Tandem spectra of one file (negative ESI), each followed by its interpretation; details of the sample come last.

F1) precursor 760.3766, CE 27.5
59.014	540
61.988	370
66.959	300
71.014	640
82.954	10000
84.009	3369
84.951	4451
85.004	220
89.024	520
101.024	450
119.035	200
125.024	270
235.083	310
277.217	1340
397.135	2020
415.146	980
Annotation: By mass alone: 89.024 C3H5O3-, 84.009 C3H2NO2-, 71.014 C3H3O2-, 59.014 C2H3O2-.

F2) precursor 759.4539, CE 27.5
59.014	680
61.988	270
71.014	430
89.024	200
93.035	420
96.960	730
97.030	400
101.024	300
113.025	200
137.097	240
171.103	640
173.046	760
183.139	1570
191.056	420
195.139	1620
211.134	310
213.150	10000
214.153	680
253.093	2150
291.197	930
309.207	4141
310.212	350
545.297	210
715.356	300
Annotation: Ion formula probably C39H67O14-.
Peak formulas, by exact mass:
  59.014 = C2H3O2-
  71.014 = C3H3O2-
  93.035 = C6H5O-
  97.030 = C5H5O2-
  171.103 = C9H15O3-
  173.046 = C7H9O5-
  183.139 = C11H19O2-
  191.056 = C7H11O6-
  195.139 = C12H19O2-
  213.150 = C12H21O3-
  253.093 = C9H17O8-
  291.197 = C18H27O3-

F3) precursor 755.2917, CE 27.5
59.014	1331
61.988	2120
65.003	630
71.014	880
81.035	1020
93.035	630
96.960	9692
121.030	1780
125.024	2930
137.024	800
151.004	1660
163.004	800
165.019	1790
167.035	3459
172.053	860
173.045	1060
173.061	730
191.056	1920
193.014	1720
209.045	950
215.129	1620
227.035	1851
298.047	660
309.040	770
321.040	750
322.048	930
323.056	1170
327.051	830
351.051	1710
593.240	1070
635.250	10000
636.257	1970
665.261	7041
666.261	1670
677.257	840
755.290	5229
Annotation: Precursor loses C6H10O5 to 593.240. By mass alone: 125.024 C6H5O3-, 93.035 C6H5O-, 81.035 C5H5O-, 71.014 C3H3O2-, 59.014 C2H3O2-.

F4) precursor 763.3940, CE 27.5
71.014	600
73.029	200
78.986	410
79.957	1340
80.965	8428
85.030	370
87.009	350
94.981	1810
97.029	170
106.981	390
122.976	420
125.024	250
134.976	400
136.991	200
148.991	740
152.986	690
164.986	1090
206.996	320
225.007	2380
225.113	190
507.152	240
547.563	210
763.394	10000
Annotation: Tentatively the lipid SQDG 28:3;O2 (C37H64O14S, [M-H]-).
Peak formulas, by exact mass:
  71.014 = C3H3O2-
  78.986 = CH3O2S-
  80.965 = HO3S-
  85.030 = C4H5O2-
  87.009 = C3H3O3-
  94.981 = CH3O3S-
  106.981 = C2H3O3S-
  122.976 = C2H3O4S-
  134.976 = C3H3O4S-
  148.991 = C4H5O4S-
  152.986 = C3H5O5S-
  164.986 = C4H5O5S-
  225.007 = C6H9O7S-
  763.394 = C37H63O14S- (precursor)

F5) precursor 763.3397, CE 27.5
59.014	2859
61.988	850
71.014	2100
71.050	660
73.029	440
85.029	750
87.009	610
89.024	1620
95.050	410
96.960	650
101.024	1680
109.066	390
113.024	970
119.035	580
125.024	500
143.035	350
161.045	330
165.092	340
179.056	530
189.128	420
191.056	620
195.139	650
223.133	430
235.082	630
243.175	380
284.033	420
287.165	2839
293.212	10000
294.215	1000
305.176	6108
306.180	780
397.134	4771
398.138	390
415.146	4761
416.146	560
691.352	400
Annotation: By mass alone: 113.024 C5H5O3-, 101.024 C4H5O3-, 89.024 C3H5O3-, 87.009 C3H3O3-, 85.029 C4H5O2-, 71.050 C4H7O-, 71.014 C3H3O2-, 59.014 C2H3O2-. Commonly read as 89.024 (lactate), though other structures fit.

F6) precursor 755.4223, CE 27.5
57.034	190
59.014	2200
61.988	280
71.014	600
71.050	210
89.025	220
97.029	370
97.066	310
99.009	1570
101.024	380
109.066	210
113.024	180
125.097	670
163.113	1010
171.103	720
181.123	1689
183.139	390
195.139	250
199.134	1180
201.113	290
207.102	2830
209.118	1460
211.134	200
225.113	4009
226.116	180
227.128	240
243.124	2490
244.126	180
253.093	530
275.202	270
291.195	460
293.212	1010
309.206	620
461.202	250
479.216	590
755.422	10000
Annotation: C39H63O14-; most likely C39H64O14 as [M-H]-. No structure assigned.
Peak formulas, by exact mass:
  57.034 = C3H5O-
  59.014 = C2H3O2-
  71.014 = C3H3O2-
  71.050 = C4H7O-
  89.025 = C3H5O3-
  97.029 = C5H5O2-
  97.066 = C6H9O-
  99.009 = C4H3O3-
  101.024 = C4H5O3-
  109.066 = C7H9O-
  113.024 = C5H5O3-
  125.097 = C8H13O-
  163.113 = C11H15O-
  171.103 = C9H15O3-
  181.123 = C11H17O2-
  183.139 = C11H19O2-
  195.139 = C12H19O2-
  199.134 = C11H19O3-
  201.113 = C10H17O4-
  207.102 = C12H15O3-
  209.118 = C12H17O3-
  211.134 = C12H19O3-
  225.113 = C12H17O4-
  253.093 = C9H17O8-
  275.202 = C18H27O2-
  479.216 = C21H35O12-
  755.422 = C39H63O14- (precursor)

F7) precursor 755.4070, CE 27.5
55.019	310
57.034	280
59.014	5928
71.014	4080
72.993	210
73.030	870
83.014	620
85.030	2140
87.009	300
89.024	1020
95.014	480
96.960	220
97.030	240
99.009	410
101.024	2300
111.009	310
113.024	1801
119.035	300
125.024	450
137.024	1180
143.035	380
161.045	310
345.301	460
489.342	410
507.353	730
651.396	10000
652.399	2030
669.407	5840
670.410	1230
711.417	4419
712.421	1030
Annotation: C35H63O17-; most likely C35H64O17 as [M-H]-. No structure assigned.
Peak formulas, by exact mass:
  59.014 = C2H3O2-
  71.014 = C3H3O2-
  73.030 = C3H5O2-
  83.014 = C4H3O2-
  85.030 = C4H5O2-
  89.024 = C3H5O3-
  95.014 = C5H3O2-
  99.009 = C4H3O3-
  101.024 = C4H5O3-
  113.024 = C5H5O3-
  125.024 = C6H5O3-
  137.024 = C7H5O3-
  669.407 = C32H61O14- (loss of C3H2O3)

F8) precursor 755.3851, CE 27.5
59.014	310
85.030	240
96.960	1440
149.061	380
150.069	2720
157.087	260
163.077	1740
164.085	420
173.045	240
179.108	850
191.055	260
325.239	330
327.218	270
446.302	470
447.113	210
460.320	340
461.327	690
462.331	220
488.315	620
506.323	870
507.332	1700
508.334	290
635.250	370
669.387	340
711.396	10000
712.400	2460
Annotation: C38H59O15-; most likely C38H60O15 as [M-H]-. No structure assigned.

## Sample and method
Species named by the depositors: Broussonetia papyrifera
Mass spectrometer: Q Exactive
Title: Reference metabolome of Broussonetia papyrifera, several tissues, redundant spectra removed
